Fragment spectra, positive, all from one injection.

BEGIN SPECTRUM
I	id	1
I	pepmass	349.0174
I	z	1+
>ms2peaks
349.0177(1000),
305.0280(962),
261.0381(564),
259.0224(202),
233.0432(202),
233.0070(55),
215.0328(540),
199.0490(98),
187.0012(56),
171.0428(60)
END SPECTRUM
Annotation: Neutral losses: CO2 to 305.0280. Candidate ion formulas, none certain: C9H10N4O9P+ (score 0.29, explains 95%). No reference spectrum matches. RT 2.2 min.

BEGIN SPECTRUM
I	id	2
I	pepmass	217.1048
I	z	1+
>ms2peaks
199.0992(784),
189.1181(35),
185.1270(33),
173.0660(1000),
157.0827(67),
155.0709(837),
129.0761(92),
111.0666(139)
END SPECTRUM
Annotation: Low-mass fragments fit 111.0666 C4H7N4+. No confident formula. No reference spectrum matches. RT 2.6 min.

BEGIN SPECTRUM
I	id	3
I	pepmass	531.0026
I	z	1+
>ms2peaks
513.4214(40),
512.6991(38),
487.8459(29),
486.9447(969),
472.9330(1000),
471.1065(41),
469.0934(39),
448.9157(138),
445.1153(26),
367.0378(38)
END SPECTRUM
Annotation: Likely inorganic or metal-containing ion. A better scan would help confirm this. (p = 0.75). RT 2.7 min.

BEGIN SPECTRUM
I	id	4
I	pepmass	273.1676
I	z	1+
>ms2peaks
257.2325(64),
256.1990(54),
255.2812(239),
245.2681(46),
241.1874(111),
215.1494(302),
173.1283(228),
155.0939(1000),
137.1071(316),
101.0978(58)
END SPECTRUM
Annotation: Low-mass fragments fit 137.1071 C8H13N2+. No confident formula. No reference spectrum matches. RT 2.8 min.

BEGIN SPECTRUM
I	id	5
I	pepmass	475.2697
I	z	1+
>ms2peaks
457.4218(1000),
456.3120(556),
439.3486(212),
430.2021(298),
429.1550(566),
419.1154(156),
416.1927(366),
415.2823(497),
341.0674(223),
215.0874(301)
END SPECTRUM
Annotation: No confident formula. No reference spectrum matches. RT 4.6 min.

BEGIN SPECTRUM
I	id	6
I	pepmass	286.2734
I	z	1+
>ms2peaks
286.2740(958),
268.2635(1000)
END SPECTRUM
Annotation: Likely formula C17H35NO2 ([M+H]+, ion C17H36NO2+). A better scan would help confirm this. (p = 0.84). RT 8.7 min.
Peak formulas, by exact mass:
  268.2635 C17H34NO+
  286.2740 C17H36NO2+ (precursor)

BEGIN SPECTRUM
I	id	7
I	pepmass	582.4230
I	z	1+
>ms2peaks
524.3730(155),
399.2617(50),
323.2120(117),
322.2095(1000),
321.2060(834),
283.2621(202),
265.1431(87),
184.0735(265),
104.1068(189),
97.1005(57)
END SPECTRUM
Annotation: Low-mass fragments fit 104.1068 C5H14NO+, 97.1005 C7H13+. No confident formula. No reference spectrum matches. RT 8.9 min.

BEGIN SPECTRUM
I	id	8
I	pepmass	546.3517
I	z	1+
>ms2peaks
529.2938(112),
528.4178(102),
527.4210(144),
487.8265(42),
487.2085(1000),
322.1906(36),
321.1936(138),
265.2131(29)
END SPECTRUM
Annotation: Ion formula C26H54NNaO7P+; adduct and structure open. A better scan would help confirm this. Some main peaks are unassigned, so the spectrum may be mixed. RT 9.2 min.

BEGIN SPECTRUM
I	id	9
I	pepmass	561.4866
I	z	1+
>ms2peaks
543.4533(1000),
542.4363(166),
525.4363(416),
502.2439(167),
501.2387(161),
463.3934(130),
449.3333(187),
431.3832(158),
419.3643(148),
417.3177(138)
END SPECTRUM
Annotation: Ion formula C36H65O4+; adduct and structure open. A better scan would help confirm this. Some main peaks are unassigned, so the spectrum may be mixed. RT 9.9 min.

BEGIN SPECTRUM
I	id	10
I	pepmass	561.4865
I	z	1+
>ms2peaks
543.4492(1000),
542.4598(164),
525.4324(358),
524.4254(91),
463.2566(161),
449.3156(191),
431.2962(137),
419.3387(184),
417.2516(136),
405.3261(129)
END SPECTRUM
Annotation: Ion formula C36H65O4+; adduct and structure open. A better scan would help confirm this. Some main peaks are unassigned, so the spectrum may be mixed. RT 10.8 min.

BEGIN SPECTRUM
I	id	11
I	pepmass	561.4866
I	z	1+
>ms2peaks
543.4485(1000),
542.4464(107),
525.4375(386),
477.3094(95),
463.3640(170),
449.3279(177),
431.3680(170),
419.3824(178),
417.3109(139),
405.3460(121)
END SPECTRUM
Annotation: Ion formula C36H65O4+; adduct and structure open. A better scan would help confirm this. Some main peaks are unassigned, so the spectrum may be mixed. RT 11.8 min.

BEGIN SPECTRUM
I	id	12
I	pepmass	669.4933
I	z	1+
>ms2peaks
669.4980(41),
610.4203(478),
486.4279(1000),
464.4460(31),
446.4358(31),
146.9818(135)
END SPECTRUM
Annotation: A weak lead: SM 30:1;O2, C35H71N2O6P, [M+Na]+. (p = 0.54). RT 13.4 min.
Peak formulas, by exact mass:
  146.9818 C2H5NaO4P+
  486.4279 C30H57NNaO2+
  610.4203 C32H62NNaO6P+
  669.4980 C35H71N2NaO6P+ (precursor)

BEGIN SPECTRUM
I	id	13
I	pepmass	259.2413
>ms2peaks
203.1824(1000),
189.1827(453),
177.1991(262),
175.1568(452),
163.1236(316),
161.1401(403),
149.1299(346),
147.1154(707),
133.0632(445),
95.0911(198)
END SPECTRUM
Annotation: Ion formula C19H31+; adduct and structure open. A better scan would help confirm this. Some main peaks are unassigned, so the spectrum may be mixed. RT 29.2 min.

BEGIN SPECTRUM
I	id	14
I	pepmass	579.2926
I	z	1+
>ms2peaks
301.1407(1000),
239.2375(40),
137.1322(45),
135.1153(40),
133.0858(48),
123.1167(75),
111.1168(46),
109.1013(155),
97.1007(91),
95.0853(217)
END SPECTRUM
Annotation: Ion formula probably C32H44NaO8+. (p = 0.59). RT 32.8 min.
Peak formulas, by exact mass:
  95.0853 C7H11+
  97.1007 C7H13+
  109.1013 C8H13+
  111.1168 C8H15+
  123.1167 C9H15+
  137.1322 C10H17+
  301.1407 C16H22NaO4+

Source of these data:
Species: Homo sapiens
This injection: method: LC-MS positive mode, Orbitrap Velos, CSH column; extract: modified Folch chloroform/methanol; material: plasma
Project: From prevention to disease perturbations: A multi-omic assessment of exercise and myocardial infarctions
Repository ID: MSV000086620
